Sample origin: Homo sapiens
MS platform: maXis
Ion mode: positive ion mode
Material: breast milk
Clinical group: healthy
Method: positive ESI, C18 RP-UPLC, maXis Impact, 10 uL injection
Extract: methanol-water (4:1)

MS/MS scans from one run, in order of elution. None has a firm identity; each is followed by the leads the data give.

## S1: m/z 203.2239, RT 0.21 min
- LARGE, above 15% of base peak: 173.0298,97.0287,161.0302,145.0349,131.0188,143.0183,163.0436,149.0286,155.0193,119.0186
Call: Unassigned.

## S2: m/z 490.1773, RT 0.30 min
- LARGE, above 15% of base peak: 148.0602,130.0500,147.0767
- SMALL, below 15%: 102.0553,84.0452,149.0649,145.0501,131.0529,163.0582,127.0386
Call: Likely magnesium adduct ion: MgC17H30N4O11+. (p = 0.56)

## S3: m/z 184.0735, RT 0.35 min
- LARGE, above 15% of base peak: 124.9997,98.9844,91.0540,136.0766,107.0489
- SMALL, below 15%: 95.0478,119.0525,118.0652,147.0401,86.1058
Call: Ion formula C5H15NO4P+; adduct and structure open. This scan alone may not settle the call. (p = 0.97).
Fragment ions: m/z 98.9844 H4O4P+ loss of C5H11N; m/z 124.9997 C2H6O4P+ loss of C3H9N

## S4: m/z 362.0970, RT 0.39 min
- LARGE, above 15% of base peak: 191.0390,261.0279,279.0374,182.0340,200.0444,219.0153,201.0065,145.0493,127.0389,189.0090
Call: Neutral losses: C6H10O5 to 200.0444, C6H12O6 to 182.0340.

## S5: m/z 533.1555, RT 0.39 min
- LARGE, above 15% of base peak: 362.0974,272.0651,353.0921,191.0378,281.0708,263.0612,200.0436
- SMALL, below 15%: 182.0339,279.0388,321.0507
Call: Neutral losses: C6H12O6 to 353.0921. Tentative formulas, best first: C20H29N4O11S+, score 0.11.

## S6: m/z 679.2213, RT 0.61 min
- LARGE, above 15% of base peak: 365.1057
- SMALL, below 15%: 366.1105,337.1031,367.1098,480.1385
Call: Tentative formulas, best first: C30H40NaO16+, score 0.44.

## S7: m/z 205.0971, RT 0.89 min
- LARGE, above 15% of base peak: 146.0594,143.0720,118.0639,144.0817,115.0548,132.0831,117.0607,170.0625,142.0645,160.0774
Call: Ion formula C11H13N2O2+; adduct and structure open. This scan alone may not settle the call.

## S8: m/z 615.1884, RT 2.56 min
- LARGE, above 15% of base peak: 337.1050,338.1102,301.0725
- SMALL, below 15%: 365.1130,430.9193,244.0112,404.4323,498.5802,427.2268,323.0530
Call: Not annotated.

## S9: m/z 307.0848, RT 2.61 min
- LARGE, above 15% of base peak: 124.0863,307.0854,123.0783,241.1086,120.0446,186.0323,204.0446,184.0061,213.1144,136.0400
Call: Tentatively Cc1cc(C)nc(NS(=O)(=O)c2ccc(NC=O)cc2)n1 (C13H14N4O3S, [M+H]+). Class: Benzene and substituted derivatives. (p = 0.69).
Possible structures for C13H14N4O3S [M+H]+ (probability): 69% Cc1cc(C)nc(NS(=O)(=O)c2ccc(NC=O)cc2)n1; 31% something else
Fragment ions: m/z 120.0446 C7H6NO+ loss of C6H9N3O2S; m/z 123.0783 C6H9N3+•; m/z 124.0863 C6H10N3+ loss of C7H5NO3S; m/z 136.0400 C7H6NO2+ loss of C6H9N3OS; m/z 184.0061 C7H6NO3S+ loss of C6H9N3; m/z 186.0323 C6H8N3O2S+ loss of C7H7NO; m/z 204.0446 C6H10N3O3S+ loss of C7H5N; m/z 213.1144 C12H13N4+ loss of CH2O3S; m/z 241.1086 C13H13N4O+ loss of H2O2S; m/z 307.0854 C13H15N4O3S+ (precursor)

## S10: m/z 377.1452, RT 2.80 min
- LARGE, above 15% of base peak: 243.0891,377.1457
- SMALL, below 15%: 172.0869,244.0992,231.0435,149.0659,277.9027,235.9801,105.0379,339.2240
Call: Tentatively Riboflavin, Cc1cc2nc3c(=O)[nH]c(=O)nc-3n(CC(O)C(O)C(O)CO)c2cc1C (C17H20N4O6, [M+H]+). Class: Pteridines and derivatives. (p = 0.58).
Possible structures for C17H20N4O6 [M+H]+ (probability): 58% Riboflavin, Cc1cc2nc3c(=O)[nH]c(=O)nc-3n(CC(O)C(O)C(O)CO)c2cc1C; 5% Cc1ccc2c(nc3c(=O)[nH]c(=O)nc-3n2CC(O)C(O)C(O)CO)c1C; 3% Cc1cc2nc3[nH]c(=O)n(CC(O)C(O)C(O)CO)c(=O)c3nc2cc1C; 34% something else
Fragment ions: m/z 172.0869 C10H10N3+; m/z 243.0891 C14H13NO3+•; m/z 377.1457 C17H21N4O6+ (precursor)

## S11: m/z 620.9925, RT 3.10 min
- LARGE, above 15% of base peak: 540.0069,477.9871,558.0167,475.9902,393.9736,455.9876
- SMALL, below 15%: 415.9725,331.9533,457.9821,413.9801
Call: Reads as inorganic or metal-containing ion. (p = 0.80)

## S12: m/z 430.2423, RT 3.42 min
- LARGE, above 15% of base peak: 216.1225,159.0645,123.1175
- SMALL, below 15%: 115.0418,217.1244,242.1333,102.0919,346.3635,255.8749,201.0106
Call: Ion formula probably C21H36NO8+. This scan alone may not settle the call. (p = 0.76).
Fragment ions: m/z 102.0919 C5H12NO+; m/z 115.0418 C8H5N+•; m/z 123.1175 C9H15+; m/z 159.0645 C7H11O4+; m/z 216.1225 C10H18NO4+

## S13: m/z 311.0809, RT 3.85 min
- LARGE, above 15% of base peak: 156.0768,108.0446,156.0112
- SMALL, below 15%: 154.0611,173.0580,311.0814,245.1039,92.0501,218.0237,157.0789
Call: Likely Sulfadimethoxine, COc1cc(NS(=O)(=O)c2ccc(N)cc2)nc(OC)n1 (C12H14N4O4S, [M+H]+). Class: Benzene and substituted derivatives. (p = 0.78).
Possible structures for C12H14N4O4S [M+H]+ (probability): 78% Sulfadimethoxine, COc1cc(NS(=O)(=O)c2ccc(N)cc2)nc(OC)n1; 9% sulphamoprine, COc1cc(OC)nc(NS(=O)(=O)c2ccc(N)cc2)n1; 5% Sulfadoxine, COc1ncnc(NS(=O)(=O)c2ccc(N)cc2)c1OC; 8% something else
Fragment ions: m/z 92.0501 C6H6N+; m/z 108.0446 C6H6NO+; m/z 154.0611 C6H8N3O2+ loss of C6H7NO2S; m/z 156.0112 C6H6NO2S+ loss of C6H9N3O2; m/z 156.0768 C6H10N3O2+ loss of C6H5NO2S; m/z 173.0580 C9H7N3O+•; m/z 218.0237 C6H8N3O4S+ loss of C6H7N; m/z 245.1039 C12H13N4O2+ loss of H2O2S; m/z 311.0814 C12H15N4O4S+ (precursor)

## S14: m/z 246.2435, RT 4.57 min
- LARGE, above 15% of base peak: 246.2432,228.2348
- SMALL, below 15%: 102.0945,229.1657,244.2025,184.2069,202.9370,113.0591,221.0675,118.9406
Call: Ion formula C14H32NO2+; adduct and structure open. This scan alone may not settle the call.

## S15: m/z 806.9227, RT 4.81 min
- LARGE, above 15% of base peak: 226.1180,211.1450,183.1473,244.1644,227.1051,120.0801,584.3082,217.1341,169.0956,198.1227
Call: Small ions: 120.0801 C8H10N+. Possible markers: 120.0801 (phenylalanine immonium).

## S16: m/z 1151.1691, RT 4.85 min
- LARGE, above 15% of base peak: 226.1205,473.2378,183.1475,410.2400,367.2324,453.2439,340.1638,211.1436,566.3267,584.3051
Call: Not annotated.

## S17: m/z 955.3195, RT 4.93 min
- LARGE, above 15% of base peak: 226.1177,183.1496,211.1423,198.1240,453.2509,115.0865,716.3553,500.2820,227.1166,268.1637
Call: Small ions: 115.0865 C5H11N2O+.

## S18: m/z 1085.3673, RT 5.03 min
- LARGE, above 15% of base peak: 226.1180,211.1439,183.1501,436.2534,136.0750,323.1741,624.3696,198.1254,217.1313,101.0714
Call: Small ions: 101.0714 C4H9N2O+.

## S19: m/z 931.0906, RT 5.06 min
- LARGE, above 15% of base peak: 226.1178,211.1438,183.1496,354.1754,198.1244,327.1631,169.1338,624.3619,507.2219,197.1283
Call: Small ions: 169.1338 C9H17N2O+.

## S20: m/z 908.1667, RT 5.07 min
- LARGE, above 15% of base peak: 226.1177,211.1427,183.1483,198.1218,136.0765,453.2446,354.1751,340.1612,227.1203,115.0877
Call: Small ions: 136.0765 C8H10NO+. Possible markers: 136.0765 (tyrosine immonium).

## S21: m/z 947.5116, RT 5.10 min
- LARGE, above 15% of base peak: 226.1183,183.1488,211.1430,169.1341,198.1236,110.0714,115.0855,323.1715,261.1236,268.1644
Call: Small ions: 169.1341 C9H17N2O+.

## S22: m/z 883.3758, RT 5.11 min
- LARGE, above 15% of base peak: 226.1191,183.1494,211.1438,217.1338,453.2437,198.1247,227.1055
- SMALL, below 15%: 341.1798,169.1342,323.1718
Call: Small ions: 169.1342 C9H17N2O+.

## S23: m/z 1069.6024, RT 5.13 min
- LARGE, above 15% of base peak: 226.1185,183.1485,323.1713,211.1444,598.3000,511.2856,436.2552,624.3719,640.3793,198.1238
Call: Unassigned.

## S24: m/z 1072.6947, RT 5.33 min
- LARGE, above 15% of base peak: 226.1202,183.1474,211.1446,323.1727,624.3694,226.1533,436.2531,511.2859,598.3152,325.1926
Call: Unknown.

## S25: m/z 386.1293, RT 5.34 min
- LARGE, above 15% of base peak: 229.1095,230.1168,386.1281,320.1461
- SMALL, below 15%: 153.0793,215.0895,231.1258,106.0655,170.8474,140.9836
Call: C18H20N5O3S+; most likely C18H19N5O3S as [M+H]+. No structure assigned. This scan alone may not settle the call. (p = 0.72).
Possible structures for C18H19N5O3S [M+H]+ (probability): 14% Nc1ccc(S(=O)(=O)Nc2nc3ccccc3nc2N2CCOCC2)cc1; 14% COc1ccc(C)c(Nc2nccnc2NS(=O)(=O)c2cccc(N)c2)c1; 72% something else
Fragment ions: m/z 106.0655 C7H8N+; m/z 153.0793 C8H11NO2+•; m/z 215.0895 C14H15S+ loss of C4H5N5O3; m/z 230.1168 C14H16NO2+ loss of C4H4N4OS; m/z 231.1258 C14H17NO2+•; m/z 386.1281 C18H20N5O3S+ (precursor)

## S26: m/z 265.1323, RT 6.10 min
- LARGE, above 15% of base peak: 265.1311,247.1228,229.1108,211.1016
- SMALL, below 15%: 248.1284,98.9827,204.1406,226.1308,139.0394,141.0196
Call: Neutral losses: H2O to 247.1228, 2 H2O to 229.1108, 3 H2O to 211.1016.

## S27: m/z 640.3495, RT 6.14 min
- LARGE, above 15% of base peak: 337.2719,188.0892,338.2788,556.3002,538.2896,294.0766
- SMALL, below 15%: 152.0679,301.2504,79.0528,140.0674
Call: Ion formula probably C29H55NO12P+. This scan alone may not settle the call. (p = 0.79).
Possible structures for C29H54NO12P [M+H]+ (probability): 11% CCCCCC=CCC=CCCCCCCCC(=O)OCC(O)COP(=O)(O)OCCNCC1(O)OCC(O)C(O)C1O; 10% Hexosyl LPE 18:2, CCCCCC=CCC=CCCCCCCCC(=O)OC(CO)COP(=O)(O)OCCNC1OC(CO)C(O)C(O)C1O; 8% CCCCCC=CCC=CCCCCCCCC(=O)OC(CO)COP(=O)(O)OCCNCC1(O)OCC(O)C(O)C1O; 71% something else
Fragment ions: m/z 294.0766 C17H12NO4+; m/z 337.2719 C21H37O3+

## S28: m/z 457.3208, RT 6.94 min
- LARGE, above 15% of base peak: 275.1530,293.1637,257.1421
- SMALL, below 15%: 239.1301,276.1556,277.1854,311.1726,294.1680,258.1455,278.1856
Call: Tentative formulas, best first: C23H45N4O3S+, score 0.08.

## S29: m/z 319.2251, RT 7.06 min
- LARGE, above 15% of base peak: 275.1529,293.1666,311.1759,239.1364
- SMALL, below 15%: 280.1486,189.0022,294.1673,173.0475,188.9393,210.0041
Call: Ion formula probably C18H32NaO3+. This ion alone may not settle the call. Some main peaks are unassigned, so the spectrum may be mixed.

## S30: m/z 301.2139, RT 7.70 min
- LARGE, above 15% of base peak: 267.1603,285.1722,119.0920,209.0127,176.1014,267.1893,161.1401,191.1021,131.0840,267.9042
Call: Ion formula probably C18H30NaO2+. This scan alone may not settle the call. Some main peaks are unassigned, so the spectrum may be mixed.
